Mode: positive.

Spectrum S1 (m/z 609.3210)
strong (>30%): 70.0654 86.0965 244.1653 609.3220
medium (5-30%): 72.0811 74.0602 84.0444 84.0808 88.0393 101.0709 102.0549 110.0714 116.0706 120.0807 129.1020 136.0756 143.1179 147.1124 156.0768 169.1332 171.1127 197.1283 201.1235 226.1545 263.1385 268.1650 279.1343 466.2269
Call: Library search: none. No formula scored well. By mass alone: 147.1124 C6H15N2O2+, 143.1179 C7H15N2O+, 116.0706 C5H10NO2+, 102.0549 C4H8NO2+, 101.0709 C4H9N2O+, 88.0393 C3H6NO2+, 86.0965 C5H12N+, 84.0808 C5H10N+, 84.0444 C4H6NO+, 74.0602 C3H8NO+, 72.0811 C4H10N+, 70.0654 C4H8N+. Often a marker: 86.0965 (leucine or isoleucine immonium), 84.0808 (lysine or pipecolate immonium), 70.0654 (proline immonium); isomers are possible. Elutes at 112 s.

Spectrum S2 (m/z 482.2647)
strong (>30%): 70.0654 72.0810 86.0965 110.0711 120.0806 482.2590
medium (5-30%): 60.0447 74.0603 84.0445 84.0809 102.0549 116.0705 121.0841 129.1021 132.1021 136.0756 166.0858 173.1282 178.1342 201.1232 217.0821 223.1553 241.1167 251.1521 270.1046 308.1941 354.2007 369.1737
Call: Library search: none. Candidate ion formulas, none certain: C27H36N3O5+ (97% of fragment height). By mass alone: 132.1021 C6H14NO2+, 116.0705 C5H10NO2+, 110.0711 C5H8N3+, 102.0549 C4H8NO2+, 86.0965 C5H12N+, 84.0809 C5H10N+, 84.0445 C4H6NO+, 74.0603 C3H8NO+, 72.0810 C4H10N+, 70.0654 C4H8N+, 60.0447 C2H6NO+. Often a marker: 110.0711 (histidine immonium), 86.0965 (leucine or isoleucine immonium), 84.0809 (lysine or pipecolate immonium); isomers are possible. Elutes at 113 s.

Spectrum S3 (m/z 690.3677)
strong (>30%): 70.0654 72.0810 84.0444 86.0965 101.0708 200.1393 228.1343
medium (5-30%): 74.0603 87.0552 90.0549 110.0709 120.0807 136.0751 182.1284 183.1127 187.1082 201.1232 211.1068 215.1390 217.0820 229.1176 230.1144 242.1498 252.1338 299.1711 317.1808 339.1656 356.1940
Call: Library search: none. No formula scored well. By mass alone: 110.0709 C5H8N3+, 101.0708 C4H9N2O+, 90.0549 C3H8NO2+, 87.0552 C3H7N2O+, 86.0965 C5H12N+, 84.0444 C4H6NO+, 74.0603 C3H8NO+, 72.0810 C4H10N+, 70.0654 C4H8N+. Often a marker: 86.0965 (leucine or isoleucine immonium), 84.0444 (glutamate or glutamine fragment), 70.0654 (proline immonium); isomers are possible. Elutes at 125 s.

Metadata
Sample origin: Mus musculus
Acquired on: Q Exactive
Run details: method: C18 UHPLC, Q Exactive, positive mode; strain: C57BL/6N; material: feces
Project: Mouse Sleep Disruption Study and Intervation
